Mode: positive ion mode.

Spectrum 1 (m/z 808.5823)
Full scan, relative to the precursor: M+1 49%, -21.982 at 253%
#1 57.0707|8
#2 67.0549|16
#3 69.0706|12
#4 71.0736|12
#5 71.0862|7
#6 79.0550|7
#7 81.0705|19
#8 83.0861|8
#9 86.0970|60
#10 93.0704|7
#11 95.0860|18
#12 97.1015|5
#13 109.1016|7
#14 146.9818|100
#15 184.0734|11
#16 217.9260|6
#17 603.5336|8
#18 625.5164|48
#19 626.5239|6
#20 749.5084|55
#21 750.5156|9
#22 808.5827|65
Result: Ion formula probably C44H84NNaO8P+. tR 11.3 min. Collision energy 40.
Peak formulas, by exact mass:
  808.5827: C44H84NNaO8P+ (precursor)
  603.5336: C37H72NaO4+
  146.9818: C2H5NaO4P+
  109.1016: C8H13+
  97.1015: C7H13+
  95.0860: C7H11+
  93.0704: C7H9+
  86.0970: C5H12N+
  83.0861: C6H11+
  81.0705: C6H9+
  79.0550: C6H7+
  71.0862: C5H11+
  69.0706: C5H9+
  67.0549: C5H7+
  57.0707: C4H9+

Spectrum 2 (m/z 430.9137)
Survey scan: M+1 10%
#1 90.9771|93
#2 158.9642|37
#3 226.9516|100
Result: Likely inorganic or metal-containing ion. tR 11.3 min. Collision energy 40.

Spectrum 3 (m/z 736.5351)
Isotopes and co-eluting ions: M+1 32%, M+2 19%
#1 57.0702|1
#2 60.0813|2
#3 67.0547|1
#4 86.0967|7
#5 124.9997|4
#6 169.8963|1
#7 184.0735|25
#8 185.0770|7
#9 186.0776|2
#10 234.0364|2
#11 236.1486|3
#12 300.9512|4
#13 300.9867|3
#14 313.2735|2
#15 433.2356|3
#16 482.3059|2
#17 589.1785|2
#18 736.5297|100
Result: Low-mass fragments fit 86.0967 C5H12N+, 67.0547 C5H7+, 60.0813 C3H10N+, 57.0702 C4H9+. Formula: undetermined. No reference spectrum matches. tR 11.3 min. Collision energy 40.

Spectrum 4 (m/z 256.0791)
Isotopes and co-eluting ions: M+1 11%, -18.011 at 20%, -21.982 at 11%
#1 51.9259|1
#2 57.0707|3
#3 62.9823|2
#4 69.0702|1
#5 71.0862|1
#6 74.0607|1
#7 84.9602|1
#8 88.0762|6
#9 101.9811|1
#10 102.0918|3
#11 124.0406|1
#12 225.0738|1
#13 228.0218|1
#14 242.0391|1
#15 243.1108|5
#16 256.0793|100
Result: Low-mass fragments fit 102.0918 C5H12NO+, 88.0762 C4H10NO+, 74.0607 C3H8NO+, 71.0862 C5H11+, 69.0702 C5H9+. Formula: undetermined. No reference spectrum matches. tR 11.3 min. Collision energy 40.

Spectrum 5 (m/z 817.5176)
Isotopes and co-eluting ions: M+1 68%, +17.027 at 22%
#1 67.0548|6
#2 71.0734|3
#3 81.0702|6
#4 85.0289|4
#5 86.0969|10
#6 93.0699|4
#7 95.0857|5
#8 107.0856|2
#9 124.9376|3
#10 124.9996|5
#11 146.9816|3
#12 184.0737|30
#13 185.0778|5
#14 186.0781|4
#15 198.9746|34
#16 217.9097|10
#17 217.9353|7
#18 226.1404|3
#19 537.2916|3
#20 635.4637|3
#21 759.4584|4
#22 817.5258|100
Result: Low-mass fragments fit 107.0856 C8H11+, 95.0857 C7H11+, 93.0699 C7H9+, 86.0969 C5H12N+, 85.0289 C4H5O2+, 81.0702 C6H9+, 67.0548 C5H7+. Formula: undetermined. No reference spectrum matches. tR 11.3 min. Collision energy 40.

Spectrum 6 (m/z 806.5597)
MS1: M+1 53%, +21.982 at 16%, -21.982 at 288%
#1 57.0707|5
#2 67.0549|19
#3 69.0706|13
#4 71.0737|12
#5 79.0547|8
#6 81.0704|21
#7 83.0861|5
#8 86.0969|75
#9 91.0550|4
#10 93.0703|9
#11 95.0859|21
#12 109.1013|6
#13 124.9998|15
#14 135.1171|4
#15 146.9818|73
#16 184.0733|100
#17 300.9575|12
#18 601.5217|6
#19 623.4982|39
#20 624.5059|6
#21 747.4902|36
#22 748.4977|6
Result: Neutral losses: C3H9N to 747.4902. Low-mass fragments fit 109.1013 C8H13+, 95.0859 C7H11+, 93.0703 C7H9+, 86.0969 C5H12N+, 81.0704 C6H9+, 79.0547 C6H7+, 69.0706 C5H9+, 67.0549 C5H7+. Formula: undetermined. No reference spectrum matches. tR 11.3 min. Collision energy 40.

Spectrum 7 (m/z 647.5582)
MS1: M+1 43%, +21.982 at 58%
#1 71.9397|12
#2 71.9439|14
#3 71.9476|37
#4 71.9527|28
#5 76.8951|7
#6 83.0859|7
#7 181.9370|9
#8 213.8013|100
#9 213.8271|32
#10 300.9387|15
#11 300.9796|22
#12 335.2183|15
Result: Likely inorganic or metal-containing ion. tR 11.3 min. Collision energy 40.

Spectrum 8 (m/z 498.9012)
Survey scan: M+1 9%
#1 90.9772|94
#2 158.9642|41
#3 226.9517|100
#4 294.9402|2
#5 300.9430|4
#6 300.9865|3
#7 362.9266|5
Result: Reads as salt cluster ion (C7H3O10F6Na6+). tR 11.3 min. Collision energy 40.

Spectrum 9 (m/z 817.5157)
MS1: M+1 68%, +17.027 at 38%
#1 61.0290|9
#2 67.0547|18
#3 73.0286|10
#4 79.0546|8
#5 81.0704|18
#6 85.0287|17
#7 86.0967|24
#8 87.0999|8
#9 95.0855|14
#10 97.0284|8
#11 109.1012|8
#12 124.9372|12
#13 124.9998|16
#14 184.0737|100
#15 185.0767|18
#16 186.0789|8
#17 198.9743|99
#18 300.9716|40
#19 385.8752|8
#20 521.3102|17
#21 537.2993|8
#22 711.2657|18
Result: Low-mass fragments fit 109.1012 C8H13+, 97.0284 C5H5O2+, 95.0855 C7H11+, 86.0967 C5H12N+, 85.0287 C4H5O2+, 81.0704 C6H9+, 79.0546 C6H7+, 73.0286 C3H5O2+, 67.0547 C5H7+, 61.0290 C2H5O2+. Formula: undetermined. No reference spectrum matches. tR 11.3 min. Collision energy 40.

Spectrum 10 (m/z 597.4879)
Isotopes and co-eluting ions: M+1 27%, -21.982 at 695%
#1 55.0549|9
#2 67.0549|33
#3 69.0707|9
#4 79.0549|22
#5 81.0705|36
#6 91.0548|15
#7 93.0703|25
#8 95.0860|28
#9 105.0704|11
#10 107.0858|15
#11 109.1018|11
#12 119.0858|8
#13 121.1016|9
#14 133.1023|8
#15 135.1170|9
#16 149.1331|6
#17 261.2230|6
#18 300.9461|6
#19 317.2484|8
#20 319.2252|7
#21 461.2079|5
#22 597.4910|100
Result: Ion formula probably C39H65O4+. tR 11.4 min. Collision energy 40.
Peak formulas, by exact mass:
  597.4910: C39H65O4+ (precursor)
  317.2484: C21H33O2+
  261.2230: C18H29O+
  149.1331: C11H17+
  135.1170: C10H15+
  133.1023: C10H13+
  121.1016: C9H13+
  119.0858: C9H11+
  109.1018: C8H13+
  107.0858: C8H11+
  105.0704: C8H9+
  95.0860: C7H11+
  93.0703: C7H9+
  91.0548: C7H7+
  81.0705: C6H9+
  79.0549: C6H7+
  69.0707: C5H9+
  67.0549: C5H7+
  55.0549: C4H7+

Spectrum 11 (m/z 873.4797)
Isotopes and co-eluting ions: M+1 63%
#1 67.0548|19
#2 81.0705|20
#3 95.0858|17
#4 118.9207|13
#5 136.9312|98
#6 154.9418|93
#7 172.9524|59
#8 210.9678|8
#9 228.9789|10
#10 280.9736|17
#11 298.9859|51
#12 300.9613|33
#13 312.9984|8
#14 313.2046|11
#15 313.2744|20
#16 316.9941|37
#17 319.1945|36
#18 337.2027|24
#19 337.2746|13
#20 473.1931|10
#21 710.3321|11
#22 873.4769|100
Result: Low-mass fragments fit 95.0858 C7H11+, 81.0705 C6H9+, 67.0548 C5H7+. Formula: undetermined. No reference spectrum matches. tR 11.4 min. Collision energy 40.

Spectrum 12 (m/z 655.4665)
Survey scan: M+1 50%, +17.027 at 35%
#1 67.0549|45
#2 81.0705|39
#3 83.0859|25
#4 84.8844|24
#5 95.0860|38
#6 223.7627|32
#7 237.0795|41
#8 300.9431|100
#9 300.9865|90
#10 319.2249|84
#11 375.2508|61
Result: Low-mass fragments fit 95.0860 C7H11+, 83.0859 C6H11+, 81.0705 C6H9+, 67.0549 C5H7+. Formula: undetermined. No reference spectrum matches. tR 11.4 min. Collision energy 40.

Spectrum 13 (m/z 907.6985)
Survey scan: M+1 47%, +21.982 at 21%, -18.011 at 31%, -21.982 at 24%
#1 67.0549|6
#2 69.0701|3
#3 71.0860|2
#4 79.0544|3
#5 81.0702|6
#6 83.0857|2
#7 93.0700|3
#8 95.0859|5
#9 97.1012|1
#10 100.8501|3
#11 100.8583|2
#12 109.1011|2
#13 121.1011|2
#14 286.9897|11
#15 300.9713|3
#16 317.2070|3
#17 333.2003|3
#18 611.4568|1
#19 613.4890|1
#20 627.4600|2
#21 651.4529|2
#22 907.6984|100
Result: Low-mass fragments fit 121.1011 C9H13+, 109.1011 C8H13+, 97.1012 C7H13+, 95.0859 C7H11+, 93.0700 C7H9+, 83.0857 C6H11+, 81.0702 C6H9+, 79.0544 C6H7+, 71.0860 C5H11+, 69.0701 C5H9+, 67.0549 C5H7+. Formula: undetermined. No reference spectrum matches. tR 11.4 min. Collision energy 40.

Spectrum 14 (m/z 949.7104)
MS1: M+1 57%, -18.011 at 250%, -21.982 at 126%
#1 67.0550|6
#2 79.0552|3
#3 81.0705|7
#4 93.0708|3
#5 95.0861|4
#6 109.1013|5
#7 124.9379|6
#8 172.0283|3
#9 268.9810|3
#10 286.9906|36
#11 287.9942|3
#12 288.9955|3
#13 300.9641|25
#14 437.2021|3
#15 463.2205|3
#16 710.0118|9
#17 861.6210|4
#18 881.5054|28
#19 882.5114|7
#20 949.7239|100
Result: Ion formula probably C57H98NaO9+. tR 11.4 min. Collision energy 40.

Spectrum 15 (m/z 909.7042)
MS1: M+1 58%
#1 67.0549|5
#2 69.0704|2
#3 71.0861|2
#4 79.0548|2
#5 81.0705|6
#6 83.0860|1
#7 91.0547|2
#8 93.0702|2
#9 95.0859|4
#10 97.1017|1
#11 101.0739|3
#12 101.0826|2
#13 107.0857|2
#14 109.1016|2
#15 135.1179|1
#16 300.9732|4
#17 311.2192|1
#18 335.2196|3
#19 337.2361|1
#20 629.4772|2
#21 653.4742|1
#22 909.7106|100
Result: Low-mass fragments fit 109.1016 C8H13+, 107.0857 C8H11+, 101.0826 C3H9N4+, 97.1017 C7H13+, 95.0859 C7H11+, 93.0702 C7H9+, 91.0547 C7H7+, 83.0860 C6H11+, 81.0705 C6H9+, 79.0548 C6H7+, 71.0861 C5H11+, 69.0704 C5H9+, 67.0549 C5H7+. Formula: undetermined. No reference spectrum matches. tR 11.4 min. Collision energy 40.

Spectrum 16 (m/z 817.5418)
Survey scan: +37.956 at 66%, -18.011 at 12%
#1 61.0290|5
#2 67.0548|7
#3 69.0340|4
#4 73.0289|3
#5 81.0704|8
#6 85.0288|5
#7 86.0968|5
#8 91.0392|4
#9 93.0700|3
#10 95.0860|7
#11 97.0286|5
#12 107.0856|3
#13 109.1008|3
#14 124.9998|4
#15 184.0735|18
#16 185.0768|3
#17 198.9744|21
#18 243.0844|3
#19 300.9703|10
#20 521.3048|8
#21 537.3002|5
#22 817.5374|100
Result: Low-mass fragments fit 107.0856 C8H11+, 97.0286 C5H5O2+, 95.0860 C7H11+, 93.0700 C7H9+, 91.0392 C3H7O3+, 86.0968 C5H12N+, 85.0288 C4H5O2+, 81.0704 C6H9+, 73.0289 C3H5O2+, 69.0340 C4H5O+, 67.0548 C5H7+, 61.0290 C2H5O2+. Formula: undetermined. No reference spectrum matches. tR 11.4 min. Collision energy 40.

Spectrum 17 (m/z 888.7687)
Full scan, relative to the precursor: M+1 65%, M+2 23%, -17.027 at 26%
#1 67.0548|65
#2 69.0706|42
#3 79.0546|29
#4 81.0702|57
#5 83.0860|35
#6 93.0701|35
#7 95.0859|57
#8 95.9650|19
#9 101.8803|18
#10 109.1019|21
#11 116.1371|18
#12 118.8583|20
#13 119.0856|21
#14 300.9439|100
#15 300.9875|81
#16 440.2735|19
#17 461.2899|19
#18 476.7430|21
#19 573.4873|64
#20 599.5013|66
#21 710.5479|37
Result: Low-mass fragments fit 119.0856 C9H11+, 109.1019 C8H13+, 95.0859 C7H11+, 93.0701 C7H9+, 83.0860 C6H11+, 81.0702 C6H9+, 79.0546 C6H7+, 69.0706 C5H9+, 67.0548 C5H7+. Formula: undetermined. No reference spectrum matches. tR 11.4 min. Collision energy 40.

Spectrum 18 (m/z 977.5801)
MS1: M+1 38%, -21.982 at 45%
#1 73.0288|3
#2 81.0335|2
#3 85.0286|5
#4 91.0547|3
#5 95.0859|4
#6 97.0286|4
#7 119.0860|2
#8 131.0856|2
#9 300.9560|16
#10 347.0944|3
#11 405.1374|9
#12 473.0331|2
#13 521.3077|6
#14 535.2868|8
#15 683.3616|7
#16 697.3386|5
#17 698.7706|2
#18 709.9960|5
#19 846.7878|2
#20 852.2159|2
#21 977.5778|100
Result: Low-mass fragments fit 131.0856 C10H11+, 119.0860 C9H11+, 97.0286 C5H5O2+, 95.0859 C7H11+, 91.0547 C7H7+, 85.0286 C4H5O2+, 81.0335 C5H5O+, 73.0288 C3H5O2+. Formula: undetermined. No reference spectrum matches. tR 11.4 min. Collision energy 40.

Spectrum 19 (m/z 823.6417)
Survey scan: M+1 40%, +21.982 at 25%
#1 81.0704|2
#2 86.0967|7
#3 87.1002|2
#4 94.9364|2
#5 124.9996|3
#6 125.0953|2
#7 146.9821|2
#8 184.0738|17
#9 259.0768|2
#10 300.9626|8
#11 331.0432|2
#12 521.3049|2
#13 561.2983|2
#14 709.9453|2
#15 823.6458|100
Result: Low-mass fragments fit 86.0967 C5H12N+, 81.0704 C6H9+. Formula: undetermined. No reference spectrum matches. tR 11.4 min. Collision energy 40.

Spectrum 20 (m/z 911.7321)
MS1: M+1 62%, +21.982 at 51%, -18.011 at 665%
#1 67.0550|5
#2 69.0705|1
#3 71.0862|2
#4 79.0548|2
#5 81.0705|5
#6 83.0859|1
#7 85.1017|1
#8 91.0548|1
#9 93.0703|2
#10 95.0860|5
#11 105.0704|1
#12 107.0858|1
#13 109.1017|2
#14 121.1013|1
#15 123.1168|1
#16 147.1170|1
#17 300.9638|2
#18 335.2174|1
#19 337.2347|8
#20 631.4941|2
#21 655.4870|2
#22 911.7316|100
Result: Ion formula probably C55H100NaO8+. tR 11.4 min. Collision energy 40.
Peak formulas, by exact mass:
  911.7316: C55H100NaO8+ (precursor)
  337.2347: C18H34NaO4+
  147.1170: C11H15+
  123.1168: C9H15+
  121.1013: C9H13+
  109.1017: C8H13+
  107.0858: C8H11+
  105.0704: C8H9+
  95.0860: C7H11+
  93.0703: C7H9+
  91.0548: C7H7+
  85.1017: C6H13+
  83.0859: C6H11+
  81.0705: C6H9+
  79.0548: C6H7+
  71.0862: C5H11+
  69.0705: C5H9+
  67.0550: C5H7+

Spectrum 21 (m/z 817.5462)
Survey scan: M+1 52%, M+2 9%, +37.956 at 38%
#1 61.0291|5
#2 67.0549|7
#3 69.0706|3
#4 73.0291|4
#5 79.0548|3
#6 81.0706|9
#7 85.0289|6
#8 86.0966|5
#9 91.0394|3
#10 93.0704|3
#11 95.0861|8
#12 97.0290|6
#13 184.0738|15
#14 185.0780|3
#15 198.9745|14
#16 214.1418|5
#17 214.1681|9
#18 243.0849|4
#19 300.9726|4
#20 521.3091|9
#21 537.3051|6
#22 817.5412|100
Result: Low-mass fragments fit 97.0290 C5H5O2+, 95.0861 C7H11+, 93.0704 C7H9+, 91.0394 C3H7O3+, 86.0966 C5H12N+, 85.0289 C4H5O2+, 81.0706 C6H9+, 79.0548 C6H7+, 73.0291 C3H5O2+, 69.0706 C5H9+, 67.0549 C5H7+, 61.0291 C2H5O2+. Formula: undetermined. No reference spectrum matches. tR 11.4 min. Collision energy 40.

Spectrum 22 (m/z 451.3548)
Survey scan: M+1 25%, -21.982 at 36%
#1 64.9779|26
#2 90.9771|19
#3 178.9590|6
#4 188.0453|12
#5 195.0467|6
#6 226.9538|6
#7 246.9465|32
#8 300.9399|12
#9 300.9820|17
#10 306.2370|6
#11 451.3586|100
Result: Composition C29H48NaO2+; not identified further. Another ion of the same compound would help confirm this. tR 11.4 min. Collision energy 40.

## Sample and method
Sample origin: Triticum aestivum
MS platform: Thermo Q Exactive HF-X Orbitrap
Run details: strain: Zhoumai 22; extract: 80% methanol; method: positive polarity, C18; material: grain; chromatography: Reversed phase; Thermo Hypersil GOLD C18 (100 x 2.1mm, 1.9um); sample source: wheat grains
Dataset: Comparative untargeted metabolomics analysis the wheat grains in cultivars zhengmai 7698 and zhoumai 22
